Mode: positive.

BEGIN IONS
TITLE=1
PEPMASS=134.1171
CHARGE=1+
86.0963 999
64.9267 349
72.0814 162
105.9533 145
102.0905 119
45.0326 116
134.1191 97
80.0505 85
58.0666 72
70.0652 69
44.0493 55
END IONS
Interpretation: Neutral losses: CH4O to 102.0905. Likely formula C6H15NO2 ([M+H]+, ion C6H16NO2+).

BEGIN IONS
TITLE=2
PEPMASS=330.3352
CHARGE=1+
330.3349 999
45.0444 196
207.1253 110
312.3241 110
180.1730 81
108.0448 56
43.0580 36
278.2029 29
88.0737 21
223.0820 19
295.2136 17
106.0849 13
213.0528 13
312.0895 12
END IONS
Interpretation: Neutral losses: H2O to 312.3241. Best ion formula, uncertain: C20H44NO2+.

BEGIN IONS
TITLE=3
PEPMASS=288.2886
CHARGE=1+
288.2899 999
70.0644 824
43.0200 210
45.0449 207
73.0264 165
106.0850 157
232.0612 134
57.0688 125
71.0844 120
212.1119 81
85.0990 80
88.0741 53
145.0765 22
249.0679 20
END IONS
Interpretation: The ion is C17H38NO2+.

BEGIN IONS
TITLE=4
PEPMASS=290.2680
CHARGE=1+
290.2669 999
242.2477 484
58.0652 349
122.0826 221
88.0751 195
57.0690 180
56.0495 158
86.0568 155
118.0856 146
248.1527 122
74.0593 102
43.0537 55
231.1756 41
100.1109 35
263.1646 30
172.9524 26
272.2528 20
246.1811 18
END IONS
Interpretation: Likely formula C16H35NO3 ([M+H]+, ion C16H36NO3+).
Structure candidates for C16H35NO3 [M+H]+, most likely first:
  N,N-bis(2-hydroxyethyl)dodecan-1-amine oxide, CCCCCCCCCCCC[N+]([O-])(CCO)CCO 0.49
  other 0.51

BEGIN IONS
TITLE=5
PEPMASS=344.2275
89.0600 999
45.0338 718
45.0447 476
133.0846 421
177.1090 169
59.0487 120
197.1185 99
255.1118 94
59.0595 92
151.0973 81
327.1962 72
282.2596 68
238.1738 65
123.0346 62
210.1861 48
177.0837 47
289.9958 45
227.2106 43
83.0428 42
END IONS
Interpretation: Small ions: 89.0600 C4H9O2+, 59.0595 C2H7N2+, 59.0487 C3H7O+, 45.0338 C2H5O+. Possible markers: 89.0600 (polyethylene glycol unit).

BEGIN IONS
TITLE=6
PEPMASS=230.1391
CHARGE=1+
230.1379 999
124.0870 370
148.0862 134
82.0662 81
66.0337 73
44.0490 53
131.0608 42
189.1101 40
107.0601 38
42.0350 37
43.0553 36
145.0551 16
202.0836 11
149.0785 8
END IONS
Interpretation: Small ions: 148.0862 C8H10N3+, 107.0601 C6H7N2+, 66.0337 C4H4N+, 44.0490 C2H6N+. Candidate ion formulas, none certain: C12H16N5+ (score 0.76, explains 61%).

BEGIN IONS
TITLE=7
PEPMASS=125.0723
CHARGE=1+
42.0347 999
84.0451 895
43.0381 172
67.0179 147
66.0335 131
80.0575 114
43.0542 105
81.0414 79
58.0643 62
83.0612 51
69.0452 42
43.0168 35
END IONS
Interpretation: Small ions: 84.0451 C4H6NO+, 83.0612 C4H7N2+, 66.0335 C4H4N+, 43.0542 C3H7+, 42.0347 C2H4N+. Possible markers: 84.0451 (glutamate or glutamine fragment).

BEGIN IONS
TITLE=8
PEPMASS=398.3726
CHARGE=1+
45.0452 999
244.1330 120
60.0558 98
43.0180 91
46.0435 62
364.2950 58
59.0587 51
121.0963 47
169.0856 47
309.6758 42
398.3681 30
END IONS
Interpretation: Small ions: 43.0180 C2H3O+. Candidate ion formulas, none certain: C23H48N3O2+ (score 0.43, explains 53%).

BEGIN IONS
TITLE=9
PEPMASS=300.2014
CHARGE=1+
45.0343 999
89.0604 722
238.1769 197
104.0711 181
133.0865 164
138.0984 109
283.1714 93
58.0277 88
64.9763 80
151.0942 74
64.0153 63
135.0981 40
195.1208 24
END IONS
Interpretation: [M+NH4]+ of C12H26O7, probably Hexaethylene glycol, OCCOCCOCCOCCOCCOCCO.
Structure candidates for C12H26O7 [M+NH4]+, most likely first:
  Hexaethylene glycol, OCCOCCOCCOCCOCCOCCO 0.87
  other 0.13

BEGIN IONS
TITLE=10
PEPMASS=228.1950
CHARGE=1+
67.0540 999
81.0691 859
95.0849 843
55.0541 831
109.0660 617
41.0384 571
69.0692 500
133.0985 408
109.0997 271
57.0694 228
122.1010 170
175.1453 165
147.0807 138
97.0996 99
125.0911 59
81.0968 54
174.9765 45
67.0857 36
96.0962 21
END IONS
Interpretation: The ion is C13H26NO2+. This scan alone may not settle the call.

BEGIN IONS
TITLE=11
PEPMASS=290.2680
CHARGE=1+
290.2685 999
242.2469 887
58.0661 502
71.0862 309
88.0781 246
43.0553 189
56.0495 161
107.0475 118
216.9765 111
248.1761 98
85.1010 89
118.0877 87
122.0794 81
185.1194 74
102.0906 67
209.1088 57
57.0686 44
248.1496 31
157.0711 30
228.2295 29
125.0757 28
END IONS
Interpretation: Best ion formula, uncertain: C16H36NO3+. This scan alone may not settle the call.

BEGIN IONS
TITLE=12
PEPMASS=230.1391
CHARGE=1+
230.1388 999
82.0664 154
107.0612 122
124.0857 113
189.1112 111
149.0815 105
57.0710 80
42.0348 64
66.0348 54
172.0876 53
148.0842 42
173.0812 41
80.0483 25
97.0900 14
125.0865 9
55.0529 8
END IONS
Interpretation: Best ion formula, uncertain: C12H16N5+. The call may need more than this one scan.

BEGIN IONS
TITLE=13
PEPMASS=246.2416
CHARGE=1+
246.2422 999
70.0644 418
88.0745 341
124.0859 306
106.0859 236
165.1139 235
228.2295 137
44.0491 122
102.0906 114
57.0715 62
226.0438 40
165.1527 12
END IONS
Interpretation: The ion is C14H32NO2+. This scan alone may not settle the call.

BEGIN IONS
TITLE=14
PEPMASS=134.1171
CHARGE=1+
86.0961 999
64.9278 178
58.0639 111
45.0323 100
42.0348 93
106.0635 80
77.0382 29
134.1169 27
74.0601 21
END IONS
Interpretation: Best ion formula, uncertain: C6H16NO2+. The call may need more than this one scan.

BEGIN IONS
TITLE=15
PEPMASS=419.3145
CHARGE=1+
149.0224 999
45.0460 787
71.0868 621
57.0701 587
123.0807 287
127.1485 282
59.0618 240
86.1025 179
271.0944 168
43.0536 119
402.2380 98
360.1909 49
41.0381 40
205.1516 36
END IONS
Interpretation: Best ion formula, uncertain: C26H43O4+. The call may need more than this one scan.

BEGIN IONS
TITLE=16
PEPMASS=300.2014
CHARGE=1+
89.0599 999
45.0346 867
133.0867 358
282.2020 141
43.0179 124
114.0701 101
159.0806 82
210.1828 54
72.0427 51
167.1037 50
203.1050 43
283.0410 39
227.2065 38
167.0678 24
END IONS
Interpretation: [M+NH4]+ of C12H26O7, probably Hexaethylene glycol, OCCOCCOCCOCCOCCOCCO.
Structure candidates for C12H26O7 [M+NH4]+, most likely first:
  Hexaethylene glycol, OCCOCCOCCOCCOCCOCCO 0.88
  other 0.12

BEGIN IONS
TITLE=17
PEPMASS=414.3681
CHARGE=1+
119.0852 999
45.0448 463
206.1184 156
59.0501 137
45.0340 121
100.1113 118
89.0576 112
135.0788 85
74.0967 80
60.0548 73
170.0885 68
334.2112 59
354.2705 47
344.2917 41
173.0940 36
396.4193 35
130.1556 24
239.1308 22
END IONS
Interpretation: Small ions: 119.0852 C9H11+, 100.1113 C6H14N+, 74.0967 C4H12N+, 45.0340 C2H5O+. Candidate ion formulas, none certain: C23H48N3O3+ (score 0.58, explains 72%). The first would be C23H47N3O3 as [M+H]+.

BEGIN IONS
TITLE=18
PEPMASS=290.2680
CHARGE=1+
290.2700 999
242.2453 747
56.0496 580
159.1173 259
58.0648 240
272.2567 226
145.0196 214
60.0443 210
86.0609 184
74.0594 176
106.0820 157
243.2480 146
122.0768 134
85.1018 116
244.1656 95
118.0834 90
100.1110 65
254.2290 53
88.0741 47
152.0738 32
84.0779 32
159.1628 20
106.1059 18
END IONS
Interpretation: Neutral losses: H2O to 272.2567. Best ion formula, uncertain: C16H36NO3+.

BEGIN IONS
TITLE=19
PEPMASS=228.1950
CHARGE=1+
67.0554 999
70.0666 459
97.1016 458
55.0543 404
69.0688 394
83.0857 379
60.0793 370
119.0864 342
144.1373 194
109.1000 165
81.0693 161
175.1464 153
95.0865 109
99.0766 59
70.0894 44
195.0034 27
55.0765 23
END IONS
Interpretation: The ion is C13H26NO2+.

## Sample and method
Source: Homo sapiens
Mass spectrometer: 6545 Q-TOF LC/MS
Title: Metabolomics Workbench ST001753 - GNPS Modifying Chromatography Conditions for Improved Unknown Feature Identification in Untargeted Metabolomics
Tags: GNPS
